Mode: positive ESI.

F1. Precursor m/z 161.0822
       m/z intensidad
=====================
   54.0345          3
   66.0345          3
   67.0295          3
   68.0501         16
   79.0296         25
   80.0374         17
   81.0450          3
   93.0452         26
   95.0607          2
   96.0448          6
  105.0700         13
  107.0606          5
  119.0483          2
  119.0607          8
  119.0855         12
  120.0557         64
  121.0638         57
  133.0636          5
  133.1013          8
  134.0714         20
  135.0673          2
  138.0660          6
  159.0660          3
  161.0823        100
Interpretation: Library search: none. No confident formula. Fragments with one fitting formula: 119.0855 C9H11+, 107.0606 C6H7N2+, 105.0700 C8H9+, 68.0501 C4H6N+. Elutes at 570 s.

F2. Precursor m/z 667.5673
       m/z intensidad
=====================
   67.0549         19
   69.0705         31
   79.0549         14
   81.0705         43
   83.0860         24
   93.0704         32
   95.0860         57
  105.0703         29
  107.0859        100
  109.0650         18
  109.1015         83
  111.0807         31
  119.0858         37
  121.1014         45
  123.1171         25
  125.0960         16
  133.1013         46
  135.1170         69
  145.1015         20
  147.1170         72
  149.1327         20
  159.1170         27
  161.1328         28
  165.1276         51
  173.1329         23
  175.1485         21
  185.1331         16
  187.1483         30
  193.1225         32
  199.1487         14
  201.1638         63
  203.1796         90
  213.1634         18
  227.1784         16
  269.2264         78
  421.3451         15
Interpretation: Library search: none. No confident formula. Fragments with one fitting formula: 173.1329 C13H17+, 161.1328 C12H17+, 149.1327 C11H17+, 123.1171 C9H15+, 119.0858 C9H11+, 109.1015 C8H13+, 107.0859 C8H11+, 105.0703 C8H9+, 95.0860 C7H11+, 93.0704 C7H9+, 83.0860 C6H11+, 81.0705 C6H9+, 79.0549 C6H7+, 69.0705 C5H9+, 67.0549 C5H7+. Elutes at 580 s.

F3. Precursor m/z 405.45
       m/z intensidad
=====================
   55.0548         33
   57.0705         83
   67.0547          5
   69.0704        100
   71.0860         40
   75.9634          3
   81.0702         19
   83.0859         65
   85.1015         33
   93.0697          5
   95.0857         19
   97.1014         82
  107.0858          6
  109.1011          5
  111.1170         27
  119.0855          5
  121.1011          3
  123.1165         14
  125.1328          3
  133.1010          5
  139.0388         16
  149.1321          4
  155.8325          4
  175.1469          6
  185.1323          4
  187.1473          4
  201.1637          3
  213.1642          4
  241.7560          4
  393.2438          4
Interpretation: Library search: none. No confident formula. Fragments with one fitting formula: 123.1165 C9H15+, 119.0855 C9H11+, 111.1170 C8H15+, 109.1011 C8H13+, 107.0858 C8H11+, 97.1014 C7H13+, 95.0857 C7H11+, 93.0697 C7H9+, 85.1015 C6H13+, 83.0859 C6H11+, 81.0702 C6H9+, 71.0860 C5H11+, 69.0704 C5H9+, 57.0705 C4H9+, 55.0548 C4H7+. Elutes at 593 s.

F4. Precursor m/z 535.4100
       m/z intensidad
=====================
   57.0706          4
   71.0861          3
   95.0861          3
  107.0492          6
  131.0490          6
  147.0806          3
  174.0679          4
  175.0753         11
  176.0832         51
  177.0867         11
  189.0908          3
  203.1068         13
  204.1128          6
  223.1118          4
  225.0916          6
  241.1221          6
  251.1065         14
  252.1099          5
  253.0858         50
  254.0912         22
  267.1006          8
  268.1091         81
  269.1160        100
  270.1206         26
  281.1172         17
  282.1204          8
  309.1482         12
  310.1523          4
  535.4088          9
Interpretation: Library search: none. No confident formula. Elutes at 594 s.

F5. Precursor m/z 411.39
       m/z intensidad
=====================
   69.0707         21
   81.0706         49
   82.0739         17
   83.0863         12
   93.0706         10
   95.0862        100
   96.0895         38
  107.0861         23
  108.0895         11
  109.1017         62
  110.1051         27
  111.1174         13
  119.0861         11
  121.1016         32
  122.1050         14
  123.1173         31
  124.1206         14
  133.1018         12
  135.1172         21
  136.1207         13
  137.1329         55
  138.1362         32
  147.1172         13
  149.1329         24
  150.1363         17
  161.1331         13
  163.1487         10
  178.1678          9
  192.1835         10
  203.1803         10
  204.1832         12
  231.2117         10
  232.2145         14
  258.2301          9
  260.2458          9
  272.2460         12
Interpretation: Tentative composition C30H49+. What was isolated is the M+2 isotope of that ion. (p = 0.68). Elutes at 602 s.

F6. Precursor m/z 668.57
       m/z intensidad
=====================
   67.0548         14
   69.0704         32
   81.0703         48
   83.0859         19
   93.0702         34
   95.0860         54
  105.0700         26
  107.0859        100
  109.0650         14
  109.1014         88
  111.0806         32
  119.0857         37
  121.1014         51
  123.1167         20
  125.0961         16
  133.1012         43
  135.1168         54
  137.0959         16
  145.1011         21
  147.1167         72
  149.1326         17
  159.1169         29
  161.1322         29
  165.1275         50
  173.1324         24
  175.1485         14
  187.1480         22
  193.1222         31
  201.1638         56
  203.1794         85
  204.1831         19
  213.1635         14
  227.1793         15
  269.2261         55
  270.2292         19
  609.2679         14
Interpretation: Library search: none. No confident formula. Fragments with one fitting formula: 173.1324 C13H17+, 161.1322 C12H17+, 149.1326 C11H17+, 123.1167 C9H15+, 119.0857 C9H11+, 109.1014 C8H13+, 107.0859 C8H11+, 105.0700 C8H9+, 95.0860 C7H11+, 93.0702 C7H9+, 83.0859 C6H11+, 81.0703 C6H9+, 69.0704 C5H9+, 67.0548 C5H7+. Elutes at 581 s.

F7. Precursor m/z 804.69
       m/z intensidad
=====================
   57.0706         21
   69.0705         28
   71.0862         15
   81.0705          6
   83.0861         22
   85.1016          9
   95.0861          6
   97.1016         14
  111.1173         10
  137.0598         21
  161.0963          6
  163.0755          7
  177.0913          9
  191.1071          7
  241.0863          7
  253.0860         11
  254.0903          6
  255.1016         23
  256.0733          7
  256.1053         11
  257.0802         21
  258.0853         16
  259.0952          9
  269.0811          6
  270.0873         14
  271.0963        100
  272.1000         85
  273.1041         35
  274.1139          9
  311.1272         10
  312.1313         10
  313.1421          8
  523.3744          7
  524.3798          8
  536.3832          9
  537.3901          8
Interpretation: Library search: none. No confident formula. Fragments with one fitting formula: 111.1173 C8H15+, 97.1016 C7H13+, 95.0861 C7H11+, 85.1016 C6H13+, 83.0861 C6H11+, 81.0705 C6H9+, 71.0862 C5H11+, 69.0705 C5H9+, 57.0706 C4H9+. Elutes at 549 s.

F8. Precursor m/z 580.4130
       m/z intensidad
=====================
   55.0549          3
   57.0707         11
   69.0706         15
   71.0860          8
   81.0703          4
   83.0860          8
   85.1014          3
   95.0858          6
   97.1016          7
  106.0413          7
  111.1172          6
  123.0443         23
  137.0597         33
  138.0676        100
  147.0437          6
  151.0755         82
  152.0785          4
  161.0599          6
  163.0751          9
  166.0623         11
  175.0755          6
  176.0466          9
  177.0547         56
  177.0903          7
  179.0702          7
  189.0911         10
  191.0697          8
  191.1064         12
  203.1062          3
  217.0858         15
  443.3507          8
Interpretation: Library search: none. No confident formula. Fragments with one fitting formula: 111.1172 C8H15+, 97.1016 C7H13+, 95.0858 C7H11+, 83.0860 C6H11+, 71.0860 C5H11+, 69.0706 C5H9+, 57.0707 C4H9+. Elutes at 552 s.

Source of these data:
Organism: Euphorbiaceae
Acquired on: Q-Exactive Plus
Study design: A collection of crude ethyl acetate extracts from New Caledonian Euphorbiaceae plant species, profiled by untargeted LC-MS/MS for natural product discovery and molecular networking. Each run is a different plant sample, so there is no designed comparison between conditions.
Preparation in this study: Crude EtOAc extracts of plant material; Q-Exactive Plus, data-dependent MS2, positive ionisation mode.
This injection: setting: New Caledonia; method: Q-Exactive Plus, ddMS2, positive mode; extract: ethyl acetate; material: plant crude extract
Dataset: New Caledonian Euphorbiaceae part1
